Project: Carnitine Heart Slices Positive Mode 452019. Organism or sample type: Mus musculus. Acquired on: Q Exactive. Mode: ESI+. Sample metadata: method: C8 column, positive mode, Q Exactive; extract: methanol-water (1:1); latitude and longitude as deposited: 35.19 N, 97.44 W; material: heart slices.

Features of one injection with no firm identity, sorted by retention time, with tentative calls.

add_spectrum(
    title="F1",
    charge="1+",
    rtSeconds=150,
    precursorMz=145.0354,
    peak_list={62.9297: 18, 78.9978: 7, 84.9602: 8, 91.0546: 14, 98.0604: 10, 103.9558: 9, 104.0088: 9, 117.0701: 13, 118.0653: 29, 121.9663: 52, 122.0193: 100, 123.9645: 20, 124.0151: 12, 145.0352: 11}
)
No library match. No confident formula.

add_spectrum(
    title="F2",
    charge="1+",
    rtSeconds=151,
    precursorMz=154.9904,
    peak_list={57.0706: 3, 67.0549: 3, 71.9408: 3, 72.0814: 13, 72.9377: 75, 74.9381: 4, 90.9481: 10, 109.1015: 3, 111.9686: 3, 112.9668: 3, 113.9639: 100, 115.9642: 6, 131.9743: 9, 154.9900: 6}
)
Likely inorganic or metal-containing ion. Confidence 0.80.

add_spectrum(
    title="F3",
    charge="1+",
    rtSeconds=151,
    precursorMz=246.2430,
    peak_list={55.0550: (5, "C4H7+"), 57.0706: (8, "C4H9+"), 69.0705: (5, "C5H9+"), 70.0657: 9, 79.0548: (5, "C6H7+"), 81.0704: (8, "C6H9+"), 88.0762: 13, 91.0546: 6, 93.0703: (6, "C7H9+"), 106.0866: 7, 124.0870: 23, 227.1833: 14, 228.2318: (6, "C14H30NO+ (H2O lost)"), 246.2424: (100, "C14H32NO2+ (precursor)")}
)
Tentative composition C14H32NO2+. Confidence 0.65.

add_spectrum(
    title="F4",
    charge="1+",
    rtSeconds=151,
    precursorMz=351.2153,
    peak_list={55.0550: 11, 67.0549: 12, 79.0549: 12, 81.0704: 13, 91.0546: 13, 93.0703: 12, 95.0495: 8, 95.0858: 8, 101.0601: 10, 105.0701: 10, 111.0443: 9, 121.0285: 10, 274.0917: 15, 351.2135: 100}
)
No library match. No confident formula. Fragments with one fitting formula: 111.0443 C6H7O2+, 105.0701 C8H9+, 101.0601 C5H9O2+, 95.0858 C7H11+, 95.0495 C6H7O+, 93.0703 C7H9+, 91.0546 C7H7+, 81.0704 C6H9+, 79.0549 C6H7+, 67.0549 C5H7+, 55.0550 C4H7+. Possible markers: 91.0546 (benzyl or tropylium).

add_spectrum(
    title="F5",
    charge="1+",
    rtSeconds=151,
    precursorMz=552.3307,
    peak_list={60.0815: (11, "C3H10N+"), 71.0735: 4, 86.0969: (42, "C5H12N+"), 98.9845: 3, 104.1073: (51, "C5H14NO+"), 105.1105: 2, 124.9999: (25, "C2H6O4P+"), 184.0732: (100, "C5H15NO4P+"), 185.0770: 5, 534.3192: (7, "C26H49NO8P+ (H2O lost)"), 535.3232: 2, 552.3295: (8, "C26H51NO9P+ (precursor)")}
)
Tentatively the lipid LPC 18:2;O2 (C26H50NO9P, [M+H]+). Confidence 0.90.

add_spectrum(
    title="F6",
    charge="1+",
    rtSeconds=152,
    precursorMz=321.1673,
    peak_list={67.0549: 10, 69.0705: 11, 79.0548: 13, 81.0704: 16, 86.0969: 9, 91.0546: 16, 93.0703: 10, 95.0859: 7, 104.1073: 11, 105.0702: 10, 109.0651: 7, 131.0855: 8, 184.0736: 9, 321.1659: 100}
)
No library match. No confident formula. Fragments with one fitting formula: 131.0855 C10H11+, 109.0651 C7H9O+, 105.0702 C8H9+, 104.1073 C5H14NO+, 95.0859 C7H11+, 93.0703 C7H9+, 91.0546 C7H7+, 86.0969 C5H12N+, 81.0704 C6H9+, 79.0548 C6H7+, 69.0705 C5H9+, 67.0549 C5H7+. Possible markers: 104.1073 (choline), 91.0546 (benzyl or tropylium).

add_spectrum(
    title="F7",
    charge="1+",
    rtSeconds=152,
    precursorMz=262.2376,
    peak_list={56.0502: (8, "C3H6N+"), 57.0706: (7, "C4H9+"), 67.0548: (10, "C5H7+"), 74.0606: (11, "C3H8NO+"), 79.0548: (12, "C6H7+"), 81.0704: (13, "C6H9+"), 88.0761: (27, "C4H10NO+"), 91.0546: (23, "C7H7+"), 93.0702: (10, "C7H9+"), 105.0703: (10, "C8H9+"), 107.0494: 10, 131.0855: 8, 214.2163: (39, "C13H28NO+ (CH4O2 lost)"), 262.2373: (100, "C14H32NO3+ (precursor)")}
)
Tentatively N,N-bis(2-hydroxyethyl)decan-1-amine oxide, CCCCCCCCCC[N+]([O-])(CCO)CCO or a related isomer (C14H31NO3, [M+H]+). This scan alone may not settle the call. Confidence 0.58.
Candidates for C14H31NO3 [M+H]+, with the chance of each: 58% N,N-bis(2-hydroxyethyl)decan-1-amine oxide, CCCCCCCCCC[N+]([O-])(CCO)CCO; 42% something else

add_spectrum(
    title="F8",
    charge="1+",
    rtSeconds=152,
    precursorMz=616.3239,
    peak_list={60.0815: (16, "C3H10N+"), 70.0657: 3, 71.0735: 7, 86.0969: (57, "C5H12N+"), 87.1002: 3, 91.0546: 2, 98.9845: (4, "H4O4P+"), 104.1073: (87, "C5H14NO+"), 105.1105: 4, 124.9999: (31, "C2H6O4P+"), 184.0732: (100, "C5H15NO4P+"), 185.0769: 6, 598.3141: (5, "C30H49NO9P+ (H2O lost)"), 616.3234: (10, "C30H51NO10P+ (precursor)")}
)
Tentatively the lipid LPC 22:6;O3 (C30H50NO10P, [M+H]+). Confidence 0.67.
